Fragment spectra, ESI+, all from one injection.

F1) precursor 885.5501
dominant: [547.233 [C33H31N4O4+] / 607.254 [C35H35N4O6+]]
major: [606.245 [C35H34N4O6+•]]
minor: [579.260 [C34H35N4O5+] / 857.557 [C54H73N4O5+ (loss of CO)] / 885.550 [precursor]]
Interpretation: Tentatively Pheophytin-b, C=Cc1c(C)c2cc3nc(c4c5[nH]c(cc6nc(cc1[nH]2)C(C=O)=C6CC)c(C)c5C(=O)C4C(=O)OC)C(CCC(=O)OCC=C(C)CCCC(C)CCCC(C)CCCC(C)C)C3C or a related isomer (C55H72N4O6, [M+H]+). Estimated probability 0.67. Elutes at 8.0 min.
Chance of each structure for C55H72N4O6 [M+H]+: Pheophytin-b, C=Cc1c(C)c2cc3nc(c4c5[nH]c(cc6nc(cc1[nH]2)C(C=O)=C6CC)c(C)c5C(=O)C4C(=O)OC)C(CCC(=O)OCC=C(C)CCCC(C)CCCC(C)CCCC(C)C)C3C 0.67; other 0.33

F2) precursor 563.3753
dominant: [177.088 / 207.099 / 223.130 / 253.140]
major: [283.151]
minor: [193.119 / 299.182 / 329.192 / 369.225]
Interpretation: Tentative formulas, best first: C27H56NaO10+ (score 0.10, explains 96%). Elutes at 8.5 min.

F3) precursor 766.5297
dominant: [89.060 [C4H9O2+] / 133.086 [C6H13O3+]]
major: [71.086 [C5H11+] / 85.102 [C6H13+] / 87.044 [C4H7O2+] / 177.112 [C8H17O4+] / 247.205 [C17H27O+] / 291.231 [C19H31O2+]]
minor: [57.071 [C4H9+] / 121.065 [C8H9O+] / 131.070 [C6H11O3+] / 147.080 [C10H11O+] / 165.091 [C10H13O2+] / 175.096 [C8H15O4+] / 191.106 [C12H15O2+] / 195.002 / 209.117 [C12H17O3+] / 273.220 [C19H29O+] / 335.258 [C21H35O3+] / 766.525 [precursor]]
trace: [73.065 / 289.253]
Interpretation: Tentatively CCCCCCCCCc1ccc(OCCOCCOCCOCCOCCOCCOCCOCCOCCOCCOCCOCCO)cc1 or a related isomer (C39H72O13, [M+NH4]+). Estimated probability 0.52. Elutes at 8.4 min.
Chance of each structure for C39H72O13 [M+NH4]+: CCCCCCCCCc1ccc(OCCOCCOCCOCCOCCOCCOCCOCCOCCOCCOCCOCCO)cc1 0.33; CCCCCCC(C)(C)c1ccc(OCCOCCOCCOCCOCCOCCOCCOCCOCCOCCOCCOCCO)cc1 0.04; other 0.63

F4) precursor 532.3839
dominant: [60.045 [C2H6NO+] / 298.273 [C18H36NO2+] / 370.331 [C22H44NO3+] / 532.384 [precursor]]
major: [116.107 [C6H14NO+] / 280.263 [C18H34NO+]]
minor: [85.029 [C4H5O2+] / 97.029 [C5H5O2+] / 127.039 [C6H7O3+] / 145.050 [C6H9O4+] / 222.096 [C8H16NO6+] / 278.159 [C12H24NO6+] / 352.319 / 460.326 [C24H46NO7+ (loss of C4H8O)]]
trace: [95.086 / 177.088 / 262.253 / 442.313]
Interpretation: Ion formula probably C28H54NO8+. Estimated probability 0.81. Elutes at 7.2 min.

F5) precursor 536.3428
dominant: [118.050 [C4H8NO3+] / 374.289 [C20H40NO5+]]
major: [356.279 [C20H38NO4+]]
minor: [337.210 / 338.268 [C20H36NO3+] / 536.341 [precursor]]
trace: [72.045 / 88.040 / 224.120 / 272.768 / 272.794 / 299.062 / 337.176 / 337.398 / 427.508]
Interpretation: C26H50NO10+; most likely C26H49NO10 as [M+H]+. No structure assigned. Estimated probability 0.84. Elutes at 7.0 min.

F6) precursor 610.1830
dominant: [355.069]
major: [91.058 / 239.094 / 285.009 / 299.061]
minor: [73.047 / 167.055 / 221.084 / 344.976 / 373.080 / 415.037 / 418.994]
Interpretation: Reads as siloxane background ion. Estimated probability 0.95. Elutes at 8.2 min.

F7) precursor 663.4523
dominant: [495.265 [C30H40O4P+] / 551.326 [C34H48O4P+]]
major: [439.202 [C26H32O4P+] / 607.391 [C38H56O4P+ (loss of C4H8)]]
minor: [57.070 [C4H9+ (*C(C)(C)C)] / 337.129 / 495.197 / 663.455 [precursor]]
trace: [182.966 / 196.783 / 237.110 / 257.836 / 290.238 / 428.393 / 550.695 / 618.207]
Interpretation: Likely Tris(2,4-di-tert-butylphenyl)phosphate, CC(C)(C)c1ccc(OP(=O)(Oc2ccc(C(C)(C)C)cc2C(C)(C)C)Oc2ccc(C(C)(C)C)cc2C(C)(C)C)c(C(C)(C)C)c1 (C42H63O4P, [M+H]+). Estimated probability 0.78. Elutes at 7.4 min.
Chance of each structure for C42H63O4P [M+H]+: Tris(2,4-di-tert-butylphenyl)phosphate, CC(C)(C)c1ccc(OP(=O)(Oc2ccc(C(C)(C)C)cc2C(C)(C)C)Oc2ccc(C(C)(C)C)cc2C(C)(C)C)c(C(C)(C)C)c1 0.78; tris(3,5-ditert-butylphenyl) phosphate, CC(C)(C)c1cc(OP(=O)(Oc2cc(C(C)(C)C)cc(C(C)(C)C)c2)Oc2cc(C(C)(C)C)cc(C(C)(C)C)c2)cc(C(C)(C)C)c1 0.04; other 0.18

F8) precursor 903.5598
dominant: [625.264 [C35H37N4O7+]]
major: [503.243 / 537.249 [C32H33N4O4+] / 538.255 [C29H36N3O7+] / 565.243 [C33H33N4O5+] / 581.276 [C34H37N4O5+] / 606.242 / 607.251 / 624.253 / 885.553 [C55H73N4O6+ (loss of H2O)] / 903.557 [precursor]]
minor: [397.048 / 521.256 / 547.232 / 564.232 / 593.247 / 597.724 / 623.244]
trace: [282.286 / 308.020 / 546.219 / 574.209]
Interpretation: Tentatively C=Cc1c(C)c2cc3nc(c4c5nc(cc6[nH]c(cc1[nH]2)c(C)c6CC)C(C)=C5C(=O)OC4(O)C(=O)OC)C(CCC(=O)OCC=C(C)CCCC(C)CCCC(C)CCCC(C)C)C3C or a related isomer (C55H74N4O7, [M+H]+). Likely class: Tetrapyrroles and derivatives. Estimated probability 0.62. Elutes at 8.1 min.
Chance of each structure for C55H74N4O7 [M+H]+: C=Cc1c(C)c2cc3nc(c4c5nc(cc6[nH]c(cc1[nH]2)c(C)c6CC)C(C)=C5C(=O)OC4(O)C(=O)OC)C(CCC(=O)OCC=C(C)CCCC(C)CCCC(C)CCCC(C)C)C3C 0.62; other 0.38

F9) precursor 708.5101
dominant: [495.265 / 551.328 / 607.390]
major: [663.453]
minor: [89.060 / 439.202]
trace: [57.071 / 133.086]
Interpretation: Mass differences fit C2H7N to 663.453. Tentative formulas, best first: C46H66N3O3+ (score 0.08, explains 90%). Elutes at 8.1 min.

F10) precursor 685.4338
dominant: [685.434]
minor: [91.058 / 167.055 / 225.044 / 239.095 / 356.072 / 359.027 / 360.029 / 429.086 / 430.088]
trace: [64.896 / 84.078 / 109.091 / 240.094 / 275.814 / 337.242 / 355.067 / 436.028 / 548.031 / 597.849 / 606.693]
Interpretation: Composition C42H63NaO4P+; not identified further. Another ion of the same compound would help confirm this. Elutes at 8.2 min.

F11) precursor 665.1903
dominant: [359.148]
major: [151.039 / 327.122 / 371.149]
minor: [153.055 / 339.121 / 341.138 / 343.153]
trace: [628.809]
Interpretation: No confident match or formula. Elutes at 5.7 min.

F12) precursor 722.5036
dominant: [89.060 [C4H9O2+] / 133.086 [C6H13O3+]]
major: [71.086 [C5H11+] / 85.102 [C6H13+] / 87.044 [C4H7O2+] / 177.112 [C8H17O4+] / 247.205 [C17H27O+] / 291.231 [C19H31O2+]]
minor: [57.071 [C4H9+] / 121.065 [C8H9O+] / 131.070 [C6H11O3+] / 147.080 [C10H11O+] / 149.096 [C10H13O+] / 165.091 [C10H13O2+] / 175.096 [C8H15O4+] / 273.221 [C19H29O+] / 335.258 [C21H35O3+] / 705.473]
trace: [191.107]
Interpretation: Tentatively CCCCCCCCCc1ccc(OCCOCCOCCOCCOCCOCCOCCOCCOCCOCCOCCO)cc1 or a related isomer (C37H68O12, [M+NH4]+). Estimated probability 0.53. Elutes at 8.4 min.
Chance of each structure for C37H68O12 [M+NH4]+: CCCCCCCCCc1ccc(OCCOCCOCCOCCOCCOCCOCCOCCOCCOCCOCCO)cc1 0.37; CCCCCCC(C)(C)c1ccc(OCCOCCOCCOCCOCCOCCOCCOCCOCCOCCOCCO)cc1 0.11; CCC(C)CCC(CC)c1ccc(OCCOCCOCCOCCOCCOCCOCCOCCOCCOCCOCCO)cc1 0.06; other 0.46

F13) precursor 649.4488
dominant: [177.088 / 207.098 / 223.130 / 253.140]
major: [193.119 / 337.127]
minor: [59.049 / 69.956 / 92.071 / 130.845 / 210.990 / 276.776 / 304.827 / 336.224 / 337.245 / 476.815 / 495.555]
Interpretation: By mass alone: 92.071 C3H10NO2+, 59.049 C3H7O+. Elutes at 7.2 min.

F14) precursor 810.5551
dominant: [89.060 [C4H9O2+] / 133.086 [C6H13O3+]]
major: [71.086 [C5H11+] / 85.102 [C6H13+] / 87.045 [C4H7O2+] / 177.112 [C8H17O4+] / 247.205 [C17H27O+] / 291.232 [C19H31O2+]]
minor: [57.071 [C4H9+] / 59.050 [C3H7O+] / 107.071 [C4H11O3+] / 121.065 [C8H9O+] / 131.070 [C6H11O3+] / 147.080 [C10H11O+] / 165.091 [C10H13O2+] / 175.097 [C8H15O4+] / 184.073 / 191.106 [C12H15O2+] / 255.158 / 273.220 [C19H29O+] / 335.257 [C21H35O3+] / 810.567 [precursor]]
Interpretation: Tentatively CCCCCCCCCc1ccc(OCCOCCOCCOCCOCCOCCOCCOCCOCCOCCOCCOCCOCCO)cc1 or a related isomer (C41H76O14, [M+NH4]+). Estimated probability 0.52. Elutes at 8.4 min.
Chance of each structure for C41H76O14 [M+NH4]+: CCCCCCCCCc1ccc(OCCOCCOCCOCCOCCOCCOCCOCCOCCOCCOCCOCCOCCO)cc1 0.23; CCCCCCC(C)(C)c1ccc(OCCOCCOCCOCCOCCOCCOCCOCCOCCOCCOCCOCCOCCO)cc1 0.05; CCC(C)CCC(CC)c1ccc(OCCOCCOCCOCCOCCOCCOCCOCCOCCOCCOCCOCCOCCO)cc1 0.05; CCCCCC(C)(CC)c1ccc(OCCOCCOCCOCCOCCOCCOCCOCCOCCOCCOCCOCCOCCO)cc1 0.03; other 0.64

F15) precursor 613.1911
dominant: [313.070 [C17H13O6+]]
major: [265.086 [C17H13O3+] / 331.081 [C17H15O7+] / 433.127 [C25H21O7+]]
minor: [169.049 [C8H9O4+] / 187.038 [C11H7O3+] / 233.795 / 271.059 [C15H11O5+] / 281.071 / 283.097 [C17H15O4+] / 295.058 / 337.157 / 337.191 / 339.085 [C19H15O6+] / 486.478 / 489.149 / 496.109 / 514.274 / 548.225 / 583.055]
Interpretation: Ion formula probably C31H33O13+. Another ion of the same compound would help confirm this. Estimated probability 0.58. Elutes at 6.3 min.

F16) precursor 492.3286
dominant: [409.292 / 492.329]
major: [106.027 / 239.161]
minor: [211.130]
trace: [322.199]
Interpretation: Tentative formulas, best first: C26H47NNaO6+ (score 0.10, explains 100%). Elutes at 7.7 min.

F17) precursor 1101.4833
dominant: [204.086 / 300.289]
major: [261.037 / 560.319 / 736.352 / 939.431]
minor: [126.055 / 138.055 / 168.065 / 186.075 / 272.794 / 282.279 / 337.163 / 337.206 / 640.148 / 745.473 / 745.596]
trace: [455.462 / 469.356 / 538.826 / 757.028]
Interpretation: Ion formula probably C51H82KO23+. Another ion of the same compound would help confirm this. Much of the strong signal is not assigned to this ion. Elutes at 6.7 min.

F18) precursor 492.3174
dominant: [330.263 [C18H36NO4+]]
major: [312.253 [C18H34NO3+] / 492.316 [precursor]]
minor: [60.045 [C2H6NO+] / 104.071 [C4H10NO2+] / 155.143 [C10H19O+] / 206.103 [C8H16NO5+] / 224.113 [C8H18NO6+] / 456.295 [C24H42NO7+ (loss of 2 H2O)]]
trace: [188.091 / 337.093 / 372.275 / 474.304]
Interpretation: Ion formula probably C24H46NO9+. Estimated probability 0.68. Elutes at 5.8 min.

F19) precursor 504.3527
dominant: [342.299 [C20H40NO3+]]
major: [60.045 [C2H6NO+] / 88.076 [C4H10NO+] / 280.262 [C18H34NO+] / 298.273 [C18H36NO2+] / 504.350 [precursor]]
minor: [78.080 / 85.029 [C4H5O2+] / 96.914 / 97.029 [C5H5O2+] / 116.158 / 127.038 [C6H7O3+] / 145.050 [C6H9O4+] / 224.809 / 301.278 / 324.292 [C20H38NO2+] / 337.195 / 337.229 / 337.285 / 351.943 / 427.428 / 427.490]
Interpretation: Likely the lipid HexCer 20:1;O2 (C26H49NO8, [M+H]+). A better scan would help confirm this. Estimated probability 0.70. Elutes at 6.9 min.

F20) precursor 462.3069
dominant: [237.185 [C15H25O2+]]
major: [127.112 [C8H15O+] / 151.112 [C10H15O+] / 155.106 [C9H15O2+]]
minor: [53.019 / 71.050 [C4H7O+] / 109.101 [C8H13+] / 125.096 [C8H13O+] / 143.107 [C8H15O2+] / 145.102 [C11H13+] / 201.164 [C15H21+] / 216.873 / 219.172 / 224.205 / 337.064 / 337.102 / 427.279 / 462.305 [precursor]]
trace: [73.884 / 337.160]
Interpretation: C23H44NO8+; most likely C23H40O8 as [M+NH4]+. No structure assigned. A better scan would help confirm this. Estimated probability 0.75. Elutes at 5.6 min.

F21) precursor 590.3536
dominant: [410.289 [C23H40NO5+]]
major: [428.299 [C23H42NO6+]]
minor: [60.045 / 114.055 / 243.210 [C18H27+] / 260.237 [C18H30N+] / 261.221 [C18H29O+] / 272.785 / 278.247 / 296.257 [C18H34NO2+] / 314.269 [C18H36NO3+] / 337.158 / 337.194 / 392.280 [C23H38NO4+] / 427.377 [C26H51O4+] / 564.877]
trace: [181.154 / 307.018 / 371.767 / 405.739 / 451.060]
Interpretation: Ion formula probably C29H52NO11+. A better scan would help confirm this. Estimated probability 0.79. Elutes at 6.4 min.

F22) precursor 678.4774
dominant: [89.060 [C4H9O2+] / 133.086 [C6H13O3+]]
major: [71.086 [C5H11+] / 85.102 [C6H13+] / 87.044 [C4H7O2+] / 165.091 [C10H13O2+] / 177.112 [C8H17O4+] / 247.205 [C17H27O+] / 291.231 [C19H31O2+]]
minor: [57.071 [C4H9+] / 121.065 [C8H9O+] / 131.070 [C6H11O3+] / 147.080 [C10H11O+] / 209.116 / 273.221 [C19H29O+] / 335.258 [C21H35O3+] / 661.449 / 678.475 [precursor]]
trace: [149.095 / 163.112 / 175.096 / 191.107]
Interpretation: Tentatively CCCCCCCCCc1ccc(OCCOCCOCCOCCOCCOCCOCCOCCOCCOCCO)cc1 or a related isomer (C35H64O11, [M+NH4]+). Likely class: Phenol ethers. Estimated probability 0.52. Elutes at 8.5 min.
Chance of each structure for C35H64O11 [M+NH4]+: CCCCCCCCCc1ccc(OCCOCCOCCOCCOCCOCCOCCOCCOCCOCCO)cc1 0.18; CCCCCCC(C)(C)c1ccc(OCCOCCOCCOCCOCCOCCOCCOCCOCCOCCO)cc1 0.14; CC(C)CC(C)CC(C)c1ccc(OCCOCCOCCOCCOCCOCCOCCOCCOCCOCCO)cc1 0.06; other 0.62

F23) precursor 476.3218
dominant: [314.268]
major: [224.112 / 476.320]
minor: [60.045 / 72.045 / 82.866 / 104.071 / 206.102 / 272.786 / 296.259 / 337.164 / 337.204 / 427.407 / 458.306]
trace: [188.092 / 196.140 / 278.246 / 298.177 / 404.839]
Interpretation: Mass differences fit C6H10O5 to 314.268, C6H12O6 to 296.259. Tentative formulas, best first: C24H46NO8+ (score 0.54, explains 61%). Assuming C24H46NO8+: fragment formulas: 314.268 C18H36NO3+, 296.259 C18H34NO2+, 224.112 C8H18NO6+, 206.102 C8H16NO5+. Elutes at 6.3 min.

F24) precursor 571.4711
dominant: [571.471 [precursor]]
major: [97.102 [C7H13+]]
minor: [79.055 [C6H7+] / 81.070 [C6H9+] / 83.086 [C6H11+] / 93.070 [C7H9+] / 95.086 [C7H11+] / 105.070 [C8H9+] / 107.086 [C8H11+] / 109.101 [C8H13+] / 111.117 [C8H15+] / 119.086 [C9H11+] / 121.101 [C9H13+] / 135.117 [C10H15+] / 261.220]
trace: [91.055 [C7H7+] / 131.085 [C10H11+] / 133.101 [C10H13+] / 145.101 [C11H13+] / 147.117 [C11H15+] / 149.132 [C11H17+] / 173.132 [C13H17+]]
Interpretation: Ion formula probably C37H63O4+. Elutes at 7.6 min.

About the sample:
Organism: Aloiampelos ciliaris
Acquired on: Orbitrap Fusion
Setting: botanical garden, adult live plants
Material: stem
Title: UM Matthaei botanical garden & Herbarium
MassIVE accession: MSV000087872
